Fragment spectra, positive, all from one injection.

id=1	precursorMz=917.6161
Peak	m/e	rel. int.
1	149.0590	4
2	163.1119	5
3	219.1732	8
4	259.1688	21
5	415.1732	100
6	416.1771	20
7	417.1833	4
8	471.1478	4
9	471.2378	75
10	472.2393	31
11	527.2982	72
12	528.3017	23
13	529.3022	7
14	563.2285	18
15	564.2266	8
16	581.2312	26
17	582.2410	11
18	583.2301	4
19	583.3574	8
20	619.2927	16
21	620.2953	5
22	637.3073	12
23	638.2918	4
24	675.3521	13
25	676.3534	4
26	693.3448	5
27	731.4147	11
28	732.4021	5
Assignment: [M+H]+ of C56H84O10; best candidate, uncertain: CC(C)(C)c1cc(CCC(=O)OCC(CO)(COC(=O)CCc2cc(C(C)(C)C)c(O)c(C(C)(C)C)c2)COC(=O)CCc2cc(C(C)(C)C)c(O)c(C(C)(C)C)c2)cc(C(C)(C)C)c1O. This scan alone may not settle the call. Eluted at 514 s.
Candidates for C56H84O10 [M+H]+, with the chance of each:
CC(C)(C)c1cc(CCC(=O)OCC(CO)(COC(=O)CCc2cc(C(C)(C)C)c(O)c(C(C)(C)C)c2)COC(=O)CCc2cc(C(C)(C)C)c(O)c(C(C)(C)C)c2)cc(C(C)(C)C)c1O (0.59)
other (0.41)
Peaks:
731.4147 = C44H59O9+
675.3521 = C40H51O9+
637.3073 = C36H45O10+
619.2927 = C36H43O9+
563.2285 = C32H35O9+
527.2982 = C31H43O7+
471.2378 = C27H35O7+
471.1478 = C28H23O7+
259.1688 = C17H23O2+
219.1732 = C15H23O+
163.1119 = C11H15O+

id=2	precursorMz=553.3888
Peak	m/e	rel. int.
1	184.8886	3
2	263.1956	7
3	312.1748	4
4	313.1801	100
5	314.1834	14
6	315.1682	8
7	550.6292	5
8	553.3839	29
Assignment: Ion formula probably C30H58NaO5S+. Eluted at 530 s.
Candidates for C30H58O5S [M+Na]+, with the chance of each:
Didodecyl 3,3'-sulphinylbispropionate, CCCCCCCCCCCCOC(=O)CC[S+]([O-])CCC(=O)OCCCCCCCCCCCC (0.37)
other (0.63)
Peaks:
313.1801 = C15H30NaO3S+

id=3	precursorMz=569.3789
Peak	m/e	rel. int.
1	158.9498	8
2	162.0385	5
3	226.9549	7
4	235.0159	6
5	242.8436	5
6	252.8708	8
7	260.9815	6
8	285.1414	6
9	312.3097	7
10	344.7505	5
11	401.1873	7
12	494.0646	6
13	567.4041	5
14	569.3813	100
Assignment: Ion formula C33H54NaO6+; adduct and structure open. Another ion of the same compound would help confirm this. Eluted at 532 s.

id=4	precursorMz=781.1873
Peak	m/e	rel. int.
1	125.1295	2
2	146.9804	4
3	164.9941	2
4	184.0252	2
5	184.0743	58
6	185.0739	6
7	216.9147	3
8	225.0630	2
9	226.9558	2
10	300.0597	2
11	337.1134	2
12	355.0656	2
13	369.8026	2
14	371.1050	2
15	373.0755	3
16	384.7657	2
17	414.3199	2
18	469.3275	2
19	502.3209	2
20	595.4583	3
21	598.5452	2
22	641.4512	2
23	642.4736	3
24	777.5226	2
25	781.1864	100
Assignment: Reads as siloxane background ion. This scan alone may not settle the call. Eluted at 533 s.

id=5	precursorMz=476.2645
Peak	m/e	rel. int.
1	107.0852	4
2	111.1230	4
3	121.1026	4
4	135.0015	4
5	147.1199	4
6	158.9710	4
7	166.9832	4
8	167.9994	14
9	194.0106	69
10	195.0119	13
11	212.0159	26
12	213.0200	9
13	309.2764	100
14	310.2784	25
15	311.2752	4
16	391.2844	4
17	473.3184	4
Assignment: C27H42NO2S2+; most likely C27H41NO2S2 as [M+H]+. No structure assigned. Eluted at 540 s.

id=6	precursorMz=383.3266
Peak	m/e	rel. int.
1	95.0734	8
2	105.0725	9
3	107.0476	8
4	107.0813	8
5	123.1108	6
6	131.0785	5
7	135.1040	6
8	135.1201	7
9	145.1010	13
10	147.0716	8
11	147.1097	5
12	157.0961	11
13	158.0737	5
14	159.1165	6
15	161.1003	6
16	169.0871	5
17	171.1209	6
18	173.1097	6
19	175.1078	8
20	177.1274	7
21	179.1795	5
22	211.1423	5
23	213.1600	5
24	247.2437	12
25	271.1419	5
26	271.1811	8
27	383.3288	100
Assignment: Ion formula probably C27H43O+. This scan alone may not settle the call. Eluted at 542 s.

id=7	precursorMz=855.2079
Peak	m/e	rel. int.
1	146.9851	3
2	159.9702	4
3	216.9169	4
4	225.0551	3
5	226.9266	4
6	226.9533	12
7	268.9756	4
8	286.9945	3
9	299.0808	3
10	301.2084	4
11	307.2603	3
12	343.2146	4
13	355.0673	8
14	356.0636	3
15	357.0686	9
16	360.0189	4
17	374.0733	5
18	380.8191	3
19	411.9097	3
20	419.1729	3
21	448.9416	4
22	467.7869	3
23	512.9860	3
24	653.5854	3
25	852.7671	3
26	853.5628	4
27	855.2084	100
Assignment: Ion formula probably C42H40NaO18+. This scan alone may not settle the call. Eluted at 555 s.

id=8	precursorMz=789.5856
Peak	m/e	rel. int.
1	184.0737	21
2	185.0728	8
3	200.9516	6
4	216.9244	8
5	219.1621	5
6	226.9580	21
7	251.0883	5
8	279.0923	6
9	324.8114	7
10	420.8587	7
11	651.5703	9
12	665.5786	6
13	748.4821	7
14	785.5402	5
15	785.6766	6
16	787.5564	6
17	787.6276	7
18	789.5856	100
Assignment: Ion formula probably C46H82N2O6P+. This scan alone may not settle the call. Eluted at 571 s.

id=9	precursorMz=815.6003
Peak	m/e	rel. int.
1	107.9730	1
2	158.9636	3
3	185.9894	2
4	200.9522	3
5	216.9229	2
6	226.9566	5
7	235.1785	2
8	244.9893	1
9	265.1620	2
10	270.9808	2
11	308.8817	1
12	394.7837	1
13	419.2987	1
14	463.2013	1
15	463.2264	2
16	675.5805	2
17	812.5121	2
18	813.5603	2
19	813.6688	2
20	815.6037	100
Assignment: Ion formula probably C48H84N2O6P+. This scan alone may not settle the call. Eluted at 573 s.

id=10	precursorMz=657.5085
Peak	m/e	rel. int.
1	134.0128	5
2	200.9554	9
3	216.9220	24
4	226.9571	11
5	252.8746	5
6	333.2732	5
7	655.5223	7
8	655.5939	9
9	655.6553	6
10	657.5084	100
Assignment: Ion formula probably C39H70NaO6+. This scan alone may not settle the call. Eluted at 578 s.

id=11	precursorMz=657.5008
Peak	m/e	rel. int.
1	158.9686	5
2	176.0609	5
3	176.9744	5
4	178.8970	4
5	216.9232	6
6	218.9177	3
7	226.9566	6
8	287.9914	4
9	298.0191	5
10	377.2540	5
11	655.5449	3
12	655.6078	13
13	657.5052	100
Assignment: Ion formula probably C39H70NaO6+. This scan alone may not settle the call. Eluted at 580 s.

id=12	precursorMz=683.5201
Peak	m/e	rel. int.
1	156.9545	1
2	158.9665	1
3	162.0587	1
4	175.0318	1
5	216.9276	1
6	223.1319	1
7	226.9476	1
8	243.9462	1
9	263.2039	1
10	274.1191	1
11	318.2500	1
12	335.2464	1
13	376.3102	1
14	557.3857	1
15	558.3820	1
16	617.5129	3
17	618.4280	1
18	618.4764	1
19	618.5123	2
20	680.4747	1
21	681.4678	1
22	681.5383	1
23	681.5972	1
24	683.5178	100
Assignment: Ion formula probably C36H72N2NaO8+. Another ion of the same compound would help confirm this. Eluted at 581 s.

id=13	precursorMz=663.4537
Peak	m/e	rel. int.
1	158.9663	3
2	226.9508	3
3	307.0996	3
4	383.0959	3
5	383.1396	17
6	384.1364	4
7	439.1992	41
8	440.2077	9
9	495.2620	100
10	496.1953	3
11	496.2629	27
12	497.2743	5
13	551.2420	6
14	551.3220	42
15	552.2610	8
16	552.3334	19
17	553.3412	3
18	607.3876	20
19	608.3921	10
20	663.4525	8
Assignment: Ion formula C42H64O4P+; adduct and structure open. This scan alone may not settle the call. Eluted at 585 s.

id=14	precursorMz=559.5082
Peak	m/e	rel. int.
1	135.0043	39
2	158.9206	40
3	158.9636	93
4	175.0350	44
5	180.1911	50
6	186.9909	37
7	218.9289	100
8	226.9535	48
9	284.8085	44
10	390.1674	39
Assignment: Reads as inorganic or metal-containing ion. This scan alone may not settle the call. Eluted at 588 s.

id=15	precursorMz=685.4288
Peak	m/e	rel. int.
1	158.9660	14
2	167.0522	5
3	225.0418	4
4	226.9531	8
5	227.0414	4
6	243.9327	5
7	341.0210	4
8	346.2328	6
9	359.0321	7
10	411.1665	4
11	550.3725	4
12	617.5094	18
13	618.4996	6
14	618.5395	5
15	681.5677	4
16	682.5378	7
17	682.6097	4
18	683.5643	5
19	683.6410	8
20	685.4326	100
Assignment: Reads as siloxane background ion. This scan alone may not settle the call. Eluted at 616 s.

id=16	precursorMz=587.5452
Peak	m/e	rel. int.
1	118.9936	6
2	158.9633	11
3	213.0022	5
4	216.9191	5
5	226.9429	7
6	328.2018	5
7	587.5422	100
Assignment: Reads as inorganic or metal-containing ion. This scan alone may not settle the call. Eluted at 635 s.

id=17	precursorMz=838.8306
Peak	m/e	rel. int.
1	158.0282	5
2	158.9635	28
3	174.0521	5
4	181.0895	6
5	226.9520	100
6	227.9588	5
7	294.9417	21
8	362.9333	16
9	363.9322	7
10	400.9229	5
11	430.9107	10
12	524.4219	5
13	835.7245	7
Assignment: Probably not a sample metabolite as such: salt cluster ion, C12H8O20F6Na11+. Eluted at 722 s.

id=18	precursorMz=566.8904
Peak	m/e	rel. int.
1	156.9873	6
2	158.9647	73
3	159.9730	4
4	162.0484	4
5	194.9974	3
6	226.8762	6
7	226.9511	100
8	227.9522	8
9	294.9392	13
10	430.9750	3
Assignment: Reads as inorganic or metal-containing ion. Eluted at 726 s.

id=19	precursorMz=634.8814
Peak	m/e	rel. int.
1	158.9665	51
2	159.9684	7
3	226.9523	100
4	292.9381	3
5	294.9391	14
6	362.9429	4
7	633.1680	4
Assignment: Reads as inorganic or metal-containing ion. Eluted at 726 s.

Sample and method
Source given for the study: animalia
Instrument: maXis
Preparation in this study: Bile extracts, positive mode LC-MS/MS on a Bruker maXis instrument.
Material: bile
Method: positive mode LC-MS/MS, maXis
Project: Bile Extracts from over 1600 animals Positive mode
